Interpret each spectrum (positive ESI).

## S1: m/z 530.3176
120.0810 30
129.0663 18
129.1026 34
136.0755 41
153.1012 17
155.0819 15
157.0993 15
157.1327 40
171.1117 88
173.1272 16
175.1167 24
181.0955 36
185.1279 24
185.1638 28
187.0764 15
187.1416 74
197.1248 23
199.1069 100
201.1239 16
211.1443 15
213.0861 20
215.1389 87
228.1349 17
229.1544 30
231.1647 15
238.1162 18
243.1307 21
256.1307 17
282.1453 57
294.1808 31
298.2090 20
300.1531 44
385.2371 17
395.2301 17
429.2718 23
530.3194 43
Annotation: By mass alone: 129.1026 C6H13N2O+, 120.0810 C8H10N+. Often a marker: 120.0810 (phenylalanine immonium); isomers are possible. No confident formula. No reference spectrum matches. Elutes at 3.5 min.

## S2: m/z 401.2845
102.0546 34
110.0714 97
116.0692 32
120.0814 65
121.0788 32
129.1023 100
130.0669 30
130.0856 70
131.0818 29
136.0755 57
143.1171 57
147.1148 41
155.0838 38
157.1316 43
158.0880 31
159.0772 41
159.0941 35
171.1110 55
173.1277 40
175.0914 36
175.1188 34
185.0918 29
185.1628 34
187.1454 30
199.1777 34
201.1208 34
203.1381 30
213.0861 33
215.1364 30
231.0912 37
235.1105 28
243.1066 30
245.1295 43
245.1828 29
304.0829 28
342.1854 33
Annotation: By mass alone: 120.0814 C8H10N+, 102.0546 C4H8NO2+. Often a marker: 120.0814 (phenylalanine immonium); isomers are possible. No confident formula. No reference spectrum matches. Elutes at 3.5 min.

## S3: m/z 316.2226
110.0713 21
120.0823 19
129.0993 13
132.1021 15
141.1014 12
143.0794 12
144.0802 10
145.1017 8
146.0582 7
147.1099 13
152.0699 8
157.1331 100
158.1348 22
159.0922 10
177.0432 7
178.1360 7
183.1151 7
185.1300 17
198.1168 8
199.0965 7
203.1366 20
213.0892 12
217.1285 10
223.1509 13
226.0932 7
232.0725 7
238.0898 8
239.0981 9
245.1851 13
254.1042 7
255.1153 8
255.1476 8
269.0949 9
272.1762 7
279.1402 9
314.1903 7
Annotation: Ion formula probably C15H30N3O4+. Elutes at 3.6 min.
Assigned peaks: 110.0713 = C5H8N3+ | 132.1021 = C6H14NO2+ | 141.1014 = C7H13N2O+ | 144.0802 = C10H10N+ | 145.1017 = C11H13+ | 152.0699 = C8H10NO2+ | 157.1331 = C8H17N2O+ | 159.0922 = C10H11N2+ | 199.0965 = C10H15O4+ | 245.1851 = C12H25N2O3+
Structure candidates for C15H29N3O4 [M+H]+, most likely first: Ala-Leu-Leu, CC(C)CC(NC(=O)C(CC(C)C)NC(=O)C(C)N)C(=O)O 0.11 | Leu-Ala-Leu, CC(C)CC(N)C(=O)NC(C)C(=O)NC(CC(C)C)C(=O)O 0.07 | Ala-Ile-Ile, CCC(C)C(NC(=O)C(NC(=O)C(C)N)C(C)CC)C(=O)O 0.07 | Ala-Leu-Ile, CCC(C)C(NC(=O)C(CC(C)C)NC(=O)C(C)N)C(=O)O 0.06 | Ala-Ile-Leu, CCC(C)C(NC(=O)C(C)N)C(=O)NC(CC(C)C)C(=O)O 0.04 | not listed 0.65

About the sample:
Source: Mus musculus
Instrument: maXis
Preparation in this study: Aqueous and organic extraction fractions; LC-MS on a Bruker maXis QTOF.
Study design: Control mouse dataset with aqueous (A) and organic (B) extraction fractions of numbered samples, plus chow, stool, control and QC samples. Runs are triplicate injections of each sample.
Sample: extract: aqueous
Data set: Mouse dataset
